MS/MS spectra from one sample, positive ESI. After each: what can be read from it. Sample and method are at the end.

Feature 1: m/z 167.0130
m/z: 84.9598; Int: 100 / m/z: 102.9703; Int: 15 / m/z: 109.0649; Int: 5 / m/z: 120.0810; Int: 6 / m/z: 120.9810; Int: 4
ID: Likely inorganic or metal-containing ion. (p = 0.80). RT = 2.1 min

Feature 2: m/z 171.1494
m/z: 55.0547; Int: 11 C4H7+ / m/z: 72.0447; Int: 20 C3H6NO+ (loss of C6H13N) / m/z: 72.0811; Int: 13 C4H10N+ (loss of C5H9NO) / m/z: 83.0856; Int: 13 C6H11+ (loss of C3H8N2O) / m/z: 89.0710; Int: 28 C3H9N2O+ (loss of C6H10)
m/z: 93.0699; Int: 12 C7H9+ (loss of C2H10N2O) / m/z: 100.1121; Int: 100 C6H14N+ (loss of C3H5NO) / m/z: 107.0857; Int: 13 C8H11+ (loss of CH8N2O) / m/z: 107.9504; Int: 15 / m/z: 111.0807; Int: 34 C7H11O+ (loss of C2H8N2)
m/z: 125.0963; Int: 27 C8H13O+ (loss of CH6N2) / m/z: 126.0916; Int: 11 C7H12NO+ (loss of C2H7N) / m/z: 130.9668; Int: 44 / m/z: 132.0038; Int: 12 / m/z: 142.1467; Int: 17
m/z: 148.9772; Int: 54 / m/z: 150.0144; Int: 13 / m/z: 171.1493; Int: 42 precursor
ID: Likely formula C9H18N2O ([M+H]+, ion C9H19N2O+). (p = 0.81). RT = 2.1 min

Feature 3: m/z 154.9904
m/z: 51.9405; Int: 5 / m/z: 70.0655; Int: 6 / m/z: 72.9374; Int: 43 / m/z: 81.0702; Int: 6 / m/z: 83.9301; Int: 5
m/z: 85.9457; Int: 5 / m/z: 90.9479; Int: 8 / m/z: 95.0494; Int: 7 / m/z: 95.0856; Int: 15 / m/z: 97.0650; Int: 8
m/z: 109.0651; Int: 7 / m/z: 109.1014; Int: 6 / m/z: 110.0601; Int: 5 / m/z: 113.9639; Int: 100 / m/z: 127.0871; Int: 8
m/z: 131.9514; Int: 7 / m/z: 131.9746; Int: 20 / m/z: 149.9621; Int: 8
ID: Likely inorganic or metal-containing ion. (p = 0.80). RT = 2.1 min

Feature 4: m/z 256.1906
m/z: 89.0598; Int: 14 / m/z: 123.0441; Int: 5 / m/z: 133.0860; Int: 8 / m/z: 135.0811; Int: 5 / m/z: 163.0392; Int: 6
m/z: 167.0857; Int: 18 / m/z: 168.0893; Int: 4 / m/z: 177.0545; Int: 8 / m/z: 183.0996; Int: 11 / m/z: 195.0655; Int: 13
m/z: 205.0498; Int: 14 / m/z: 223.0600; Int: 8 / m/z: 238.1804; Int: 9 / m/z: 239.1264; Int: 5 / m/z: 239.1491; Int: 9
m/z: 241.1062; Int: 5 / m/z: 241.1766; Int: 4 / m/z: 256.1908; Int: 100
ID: Ion formula C14H26NO3+; adduct and structure open. This scan alone may not settle the call. RT = 2.2 min

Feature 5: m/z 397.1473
m/z: 86.0965; Int: 4 / m/z: 167.0704; Int: 100 C9H11O3+ / m/z: 234.0861; Int: 4 / m/z: 345.1337; Int: 10 / m/z: 397.1468; Int: 38 precursor
ID: [M+Na]+ of C17H26O9; a weak lead is Dihydrosyringin, COc1cc(CCCO)cc(OC)c1OC1OC(CO)C(O)C(O)C1O or something close to it. (p = 0.52). RT = 2.2 min.
Ranked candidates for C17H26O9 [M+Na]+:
- 0.43 Dihydrosyringin, COc1cc(CCCO)cc(OC)c1OC1OC(CO)C(O)C(O)C1O
- 0.57 something else

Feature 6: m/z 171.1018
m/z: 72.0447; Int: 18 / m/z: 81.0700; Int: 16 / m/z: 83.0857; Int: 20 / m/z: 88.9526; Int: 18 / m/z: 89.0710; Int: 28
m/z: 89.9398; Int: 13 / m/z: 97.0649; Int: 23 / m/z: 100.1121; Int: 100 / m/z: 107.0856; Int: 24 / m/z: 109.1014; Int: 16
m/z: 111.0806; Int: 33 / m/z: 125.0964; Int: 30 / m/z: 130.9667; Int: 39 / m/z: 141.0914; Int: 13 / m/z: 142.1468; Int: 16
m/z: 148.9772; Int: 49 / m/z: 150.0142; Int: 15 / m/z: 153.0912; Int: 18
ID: Likely formula C9H14O3 ([M+H]+, ion C9H15O3+). Much of the strong signal is not assigned to this ion. RT = 2.2 min

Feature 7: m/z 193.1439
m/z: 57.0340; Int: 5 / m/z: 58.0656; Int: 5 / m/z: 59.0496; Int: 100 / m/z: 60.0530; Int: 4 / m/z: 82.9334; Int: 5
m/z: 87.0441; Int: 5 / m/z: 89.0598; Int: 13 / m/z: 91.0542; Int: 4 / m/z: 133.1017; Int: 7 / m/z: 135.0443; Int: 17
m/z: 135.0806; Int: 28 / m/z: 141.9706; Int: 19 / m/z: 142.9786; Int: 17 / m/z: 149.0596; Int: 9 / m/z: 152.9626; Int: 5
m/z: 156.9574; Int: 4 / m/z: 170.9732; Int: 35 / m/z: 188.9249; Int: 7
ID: Best ion formula, uncertain: C9H21O4+. RT = 2.2 min

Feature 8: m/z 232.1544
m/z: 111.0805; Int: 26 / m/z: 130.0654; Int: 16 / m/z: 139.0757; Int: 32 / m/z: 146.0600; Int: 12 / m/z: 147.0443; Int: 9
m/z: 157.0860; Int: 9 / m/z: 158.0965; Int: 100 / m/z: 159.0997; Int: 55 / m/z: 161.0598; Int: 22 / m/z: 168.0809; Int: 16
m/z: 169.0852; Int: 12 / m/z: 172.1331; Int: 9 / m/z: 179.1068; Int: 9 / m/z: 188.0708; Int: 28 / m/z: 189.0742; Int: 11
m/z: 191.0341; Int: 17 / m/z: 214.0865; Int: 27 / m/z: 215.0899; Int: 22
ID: Ion formula C11H22NO4+; adduct and structure open. This scan alone may not settle the call. RT = 2.2 min

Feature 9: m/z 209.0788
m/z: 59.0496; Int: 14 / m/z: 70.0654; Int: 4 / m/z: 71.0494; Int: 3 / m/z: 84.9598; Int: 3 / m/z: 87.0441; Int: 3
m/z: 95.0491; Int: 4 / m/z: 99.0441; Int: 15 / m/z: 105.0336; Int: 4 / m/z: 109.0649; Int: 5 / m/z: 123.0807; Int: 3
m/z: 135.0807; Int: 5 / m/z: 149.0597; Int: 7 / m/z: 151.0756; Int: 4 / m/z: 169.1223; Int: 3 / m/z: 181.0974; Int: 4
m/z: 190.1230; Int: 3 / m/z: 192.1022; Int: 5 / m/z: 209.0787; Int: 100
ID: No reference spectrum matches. No confident formula. Fragments with one fitting formula: 123.0807 C8H11O+, 109.0649 C7H9O+, 99.0441 C5H7O2+, 95.0491 C6H7O+, 87.0441 C4H7O2+, 71.0494 C4H7O+, 70.0654 C4H8N+, 59.0496 C3H7O+. Often a marker: 70.0654 (proline immonium); isomers are possible. RT = 2.2 min

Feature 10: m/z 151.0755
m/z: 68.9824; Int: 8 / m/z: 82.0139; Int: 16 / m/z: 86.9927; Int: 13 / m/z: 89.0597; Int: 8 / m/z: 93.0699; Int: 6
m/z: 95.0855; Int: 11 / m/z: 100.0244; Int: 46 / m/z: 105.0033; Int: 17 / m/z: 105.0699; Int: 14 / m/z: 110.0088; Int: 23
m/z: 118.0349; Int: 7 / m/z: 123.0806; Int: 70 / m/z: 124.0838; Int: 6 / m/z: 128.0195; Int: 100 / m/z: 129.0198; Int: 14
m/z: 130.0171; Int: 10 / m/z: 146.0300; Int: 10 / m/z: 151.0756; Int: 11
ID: Ion formula C9H11O2+; adduct and structure open. Much of the strong signal is not assigned to this ion. RT = 2.2 min

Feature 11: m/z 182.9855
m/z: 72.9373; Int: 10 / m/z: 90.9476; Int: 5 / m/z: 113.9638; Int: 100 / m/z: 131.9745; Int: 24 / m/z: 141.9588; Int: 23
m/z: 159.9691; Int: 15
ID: Likely inorganic or metal-containing ion. (p = 0.80). RT = 2.2 min

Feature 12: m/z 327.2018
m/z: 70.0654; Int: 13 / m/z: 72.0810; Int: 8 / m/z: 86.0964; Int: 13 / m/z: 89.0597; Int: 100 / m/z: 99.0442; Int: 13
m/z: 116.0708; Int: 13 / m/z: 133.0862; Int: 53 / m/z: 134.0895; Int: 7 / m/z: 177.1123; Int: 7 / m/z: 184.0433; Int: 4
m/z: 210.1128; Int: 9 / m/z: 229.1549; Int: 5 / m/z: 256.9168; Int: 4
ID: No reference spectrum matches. No confident formula. Fragments with one fitting formula: 133.0862 C6H13O3+, 116.0708 C5H10NO2+, 99.0442 C5H7O2+, 89.0597 C4H9O2+, 86.0964 C5H12N+, 72.0810 C4H10N+, 70.0654 C4H8N+. Often a marker: 133.0862 (polyethylene glycol unit), 89.0597 (polyethylene glycol unit); isomers are possible. RT = 2.2 min

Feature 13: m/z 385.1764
m/z: 55.0548; Int: 3 C4H7+ / m/z: 70.0654; Int: 11 C4H8N+ / m/z: 86.0965; Int: 8 C5H12N+ / m/z: 87.0441; Int: 4 C4H7O2+ / m/z: 107.0492; Int: 3 C7H7O+
m/z: 116.0709; Int: 5 C5H10NO2+ / m/z: 119.9228; Int: 3 / m/z: 133.0863; Int: 4 / m/z: 140.0912; Int: 3 / m/z: 177.1244; Int: 3 C7H17N2O3+
m/z: 204.0513; Int: 4 / m/z: 222.2222; Int: 3 / m/z: 264.7229; Int: 4 / m/z: 285.1240; Int: 9 C16H17N2O3+ / m/z: 324.1465; Int: 13 C19H20N2O3+•
m/z: 325.0616; Int: 3 / m/z: 385.1756; Int: 100 precursor
ID: Best ion formula, uncertain: C21H25N2O5+. This scan alone may not settle the call. (p = 0.77). RT = 2.2 min

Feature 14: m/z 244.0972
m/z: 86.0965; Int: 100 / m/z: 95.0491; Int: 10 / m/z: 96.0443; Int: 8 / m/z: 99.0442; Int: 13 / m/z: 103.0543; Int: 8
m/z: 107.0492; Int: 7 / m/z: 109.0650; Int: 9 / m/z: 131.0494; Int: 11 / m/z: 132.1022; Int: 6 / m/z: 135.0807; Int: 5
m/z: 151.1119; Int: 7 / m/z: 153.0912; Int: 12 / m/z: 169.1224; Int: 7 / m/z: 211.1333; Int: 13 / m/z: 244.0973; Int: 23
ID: Best ion formula, uncertain: C14H14NO3+. RT = 2.3 min

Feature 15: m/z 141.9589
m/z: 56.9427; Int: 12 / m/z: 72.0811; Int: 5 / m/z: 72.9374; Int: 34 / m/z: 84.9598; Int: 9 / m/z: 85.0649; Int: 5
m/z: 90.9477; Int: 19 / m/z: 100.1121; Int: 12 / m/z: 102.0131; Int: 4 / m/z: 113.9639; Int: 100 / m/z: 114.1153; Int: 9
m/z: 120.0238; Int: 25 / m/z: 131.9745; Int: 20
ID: Likely inorganic or metal-containing ion. (p = 0.80). RT = 2.3 min

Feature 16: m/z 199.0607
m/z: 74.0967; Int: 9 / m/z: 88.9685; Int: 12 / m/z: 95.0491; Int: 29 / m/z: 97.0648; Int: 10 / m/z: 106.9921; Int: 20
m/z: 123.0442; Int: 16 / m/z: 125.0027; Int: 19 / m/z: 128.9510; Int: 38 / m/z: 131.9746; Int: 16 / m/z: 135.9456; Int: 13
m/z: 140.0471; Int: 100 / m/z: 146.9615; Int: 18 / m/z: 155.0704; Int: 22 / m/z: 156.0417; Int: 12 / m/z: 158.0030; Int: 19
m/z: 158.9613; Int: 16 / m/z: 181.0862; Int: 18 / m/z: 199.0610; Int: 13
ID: Likely formula C9H10O5 ([M+H]+, ion C9H11O5+). RT = 2.3 min

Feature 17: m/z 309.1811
m/z: 55.0547; Int: 4 C4H7+ / m/z: 70.0654; Int: 2 C4H8N+ / m/z: 81.0336; Int: 2 C5H5O+ / m/z: 83.0493; Int: 1 C5H7O+ / m/z: 84.0809; Int: 1 C5H10N+
m/z: 86.0965; Int: 2 C5H12N+ / m/z: 101.0598; Int: 7 C5H9O2+ / m/z: 109.0763; Int: 2 C6H9N2+ / m/z: 116.0707; Int: 2 C5H10NO2+ / m/z: 147.0918; Int: 2 C9H11N2+
m/z: 193.0977; Int: 1 C10H13N2O2+ / m/z: 194.1180; Int: 1 C11H16NO2+ / m/z: 209.1287; Int: 24 C11H17N2O2+ / m/z: 210.1320; Int: 3 / m/z: 211.1078; Int: 1 C10H15N2O3+ (loss of C6H10O)
m/z: 309.1809; Int: 100 precursor
ID: Best ion formula, uncertain: C16H25N2O4+. (p = 0.58). RT = 2.3 min

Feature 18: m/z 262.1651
m/z: 70.0654; Int: 16 C4H8N+ / m/z: 81.0700; Int: 7 C6H9+ / m/z: 101.0598; Int: 8 C5H9O2+ / m/z: 116.0707; Int: 100 C5H10NO2+ / m/z: 120.0810; Int: 87 C8H10N+
m/z: 121.0843; Int: 5 / m/z: 163.1117; Int: 5 C11H15O+ (loss of CH9NO4) / m/z: 167.1066; Int: 8 C10H15O2+ (loss of C2H9NO3) / m/z: 169.0864; Int: 5 C9H13O3+ (loss of C3H11NO2) / m/z: 183.1383; Int: 8 C11H19O2+ (loss of CH5NO3)
m/z: 191.1071; Int: 6 C12H15O2+ (loss of H9NO3) / m/z: 197.1175; Int: 5 C11H17O3+ (loss of CH7NO2) / m/z: 201.1494; Int: 4 C11H21O3+ (loss of CH3NO2) / m/z: 209.1174; Int: 17 C12H17O3+ (loss of 2 H2O + NH3) / m/z: 227.1277; Int: 7 C12H19O4+ (loss of H2O + NH3)
m/z: 245.1388; Int: 12 C12H21O5+ (loss of NH3)
ID: Best ion formula, uncertain: C12H24NO5+. (p = 0.59). RT = 2.3 min

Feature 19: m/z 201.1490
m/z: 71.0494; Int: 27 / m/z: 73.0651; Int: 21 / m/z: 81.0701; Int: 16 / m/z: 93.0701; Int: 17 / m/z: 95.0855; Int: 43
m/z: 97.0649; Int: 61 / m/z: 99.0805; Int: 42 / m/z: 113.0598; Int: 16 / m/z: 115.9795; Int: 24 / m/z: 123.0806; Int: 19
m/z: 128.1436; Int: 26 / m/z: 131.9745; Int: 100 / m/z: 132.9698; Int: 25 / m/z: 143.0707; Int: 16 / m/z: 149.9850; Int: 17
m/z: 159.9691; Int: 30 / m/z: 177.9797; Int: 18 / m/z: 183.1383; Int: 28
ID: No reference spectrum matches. No confident formula. Precursor loses H2O to 183.1383. Fragments with one fitting formula: 143.0707 C7H11O3+, 128.1436 C8H18N+, 113.0598 C6H9O2+, 99.0805 C6H11O+, 97.0649 C6H9O+, 95.0855 C7H11+, 81.0701 C6H9+, 73.0651 C4H9O+, 71.0494 C4H7O+. RT = 2.3 min

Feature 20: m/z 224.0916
m/z: 93.0699; Int: 10 C7H9+ / m/z: 99.0441; Int: 10 C5H7O2+ / m/z: 113.9638; Int: 20 / m/z: 121.0649; Int: 11 C8H9O+ / m/z: 122.0603; Int: 31 C7H8NO+
m/z: 123.0807; Int: 15 C8H11O+ / m/z: 141.9589; Int: 19 / m/z: 149.0963; Int: 9 C10H13O+ (loss of CHNO3) / m/z: 155.9750; Int: 28 / m/z: 156.9827; Int: 11
m/z: 164.0706; Int: 100 C9H10NO2+ (loss of C2H4O2) / m/z: 165.0546; Int: 12 C9H9O3+ (loss of C2H5NO) / m/z: 165.0742; Int: 10 / m/z: 177.9568; Int: 10 / m/z: 182.0817; Int: 36 C9H12NO3+ (loss of C2H2O)
m/z: 200.9725; Int: 20 / m/z: 207.1385; Int: 11 / m/z: 224.0919; Int: 11 precursor
ID: Likely formula C11H13NO4 ([M+H]+, ion C11H14NO4+). This scan alone may not settle the call. (p = 0.86). RT = 2.3 min

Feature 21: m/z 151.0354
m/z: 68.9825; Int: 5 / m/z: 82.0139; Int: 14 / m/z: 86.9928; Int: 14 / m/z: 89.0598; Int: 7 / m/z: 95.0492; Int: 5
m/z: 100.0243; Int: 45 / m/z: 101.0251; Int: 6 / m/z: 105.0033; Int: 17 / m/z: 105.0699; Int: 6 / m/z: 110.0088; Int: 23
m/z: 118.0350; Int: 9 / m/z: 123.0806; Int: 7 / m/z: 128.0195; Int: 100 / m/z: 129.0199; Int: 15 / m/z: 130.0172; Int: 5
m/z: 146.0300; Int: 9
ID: Probably not a sample metabolite as such: magnesium adduct ion, MgC5H7N2O2+. (p = 0.79). RT = 2.3 min

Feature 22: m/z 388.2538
m/z: 89.0597; Int: 100 C4H9O2+ (piece *CCOCCO) / m/z: 133.0861; Int: 56 C6H13O3+ (piece *CCOCCOCCO) / m/z: 134.0894; Int: 4 / m/z: 177.1123; Int: 12 C8H17O4+ (piece *CCOCCOCCOCCO) / m/z: 371.2276; Int: 13 C16H35O9+ (loss of NH3)
ID: [M+NH4]+ of C16H34O9, probably Octaethylene glycol, OCCOCCOCCOCCOCCOCCOCCOCCO. (p = 0.89). RT = 2.4 min.
Ranked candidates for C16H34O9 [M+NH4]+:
- 0.89 Octaethylene glycol, OCCOCCOCCOCCOCCOCCOCCOCCO
- 0.11 something else

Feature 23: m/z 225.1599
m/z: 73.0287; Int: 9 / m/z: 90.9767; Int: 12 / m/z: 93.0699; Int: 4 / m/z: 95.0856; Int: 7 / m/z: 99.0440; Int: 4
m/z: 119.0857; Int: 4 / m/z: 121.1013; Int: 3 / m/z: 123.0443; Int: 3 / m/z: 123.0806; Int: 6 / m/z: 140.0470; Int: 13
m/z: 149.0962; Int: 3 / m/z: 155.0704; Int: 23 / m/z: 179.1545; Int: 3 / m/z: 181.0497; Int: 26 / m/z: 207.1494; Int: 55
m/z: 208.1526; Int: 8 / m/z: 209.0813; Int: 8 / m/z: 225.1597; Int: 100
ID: Likely formula C12H20N2O2 ([M+H]+, ion C12H21N2O2+). RT = 2.4 min

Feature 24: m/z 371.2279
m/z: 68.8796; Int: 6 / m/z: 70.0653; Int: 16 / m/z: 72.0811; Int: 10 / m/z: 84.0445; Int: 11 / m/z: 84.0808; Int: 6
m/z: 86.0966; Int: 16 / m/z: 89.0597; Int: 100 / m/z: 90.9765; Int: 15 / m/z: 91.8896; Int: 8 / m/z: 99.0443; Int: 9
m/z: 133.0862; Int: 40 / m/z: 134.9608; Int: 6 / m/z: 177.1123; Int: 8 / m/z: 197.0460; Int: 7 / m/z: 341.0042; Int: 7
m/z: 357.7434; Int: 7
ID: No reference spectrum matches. No confident formula. Fragments with one fitting formula: 133.0862 C6H13O3+, 99.0443 C5H7O2+, 89.0597 C4H9O2+, 86.0966 C5H12N+, 84.0808 C5H10N+, 84.0445 C4H6NO+, 72.0811 C4H10N+, 70.0653 C4H8N+. Often a marker: 133.0862 (polyethylene glycol unit), 89.0597 (polyethylene glycol unit), 86.0966 (leucine or isoleucine immonium); isomers are possible. RT = 2.4 min

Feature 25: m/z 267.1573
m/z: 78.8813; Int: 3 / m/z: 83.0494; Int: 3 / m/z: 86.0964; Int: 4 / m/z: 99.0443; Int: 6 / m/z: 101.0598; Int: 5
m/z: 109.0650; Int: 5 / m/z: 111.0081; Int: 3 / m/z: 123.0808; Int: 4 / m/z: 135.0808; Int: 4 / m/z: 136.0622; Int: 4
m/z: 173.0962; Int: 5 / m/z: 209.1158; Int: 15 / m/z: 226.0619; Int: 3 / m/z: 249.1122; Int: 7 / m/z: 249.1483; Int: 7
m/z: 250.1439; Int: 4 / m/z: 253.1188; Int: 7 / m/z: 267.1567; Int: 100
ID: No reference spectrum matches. No confident formula. Fragments with one fitting formula: 136.0622 C5H6N5+, 101.0598 C5H9O2+, 99.0443 C5H7O2+, 86.0964 C5H12N+, 83.0494 C5H7O+. Often a marker: 136.0622 (protonated adenine), 86.0964 (leucine or isoleucine immonium); isomers are possible. RT = 2.4 min

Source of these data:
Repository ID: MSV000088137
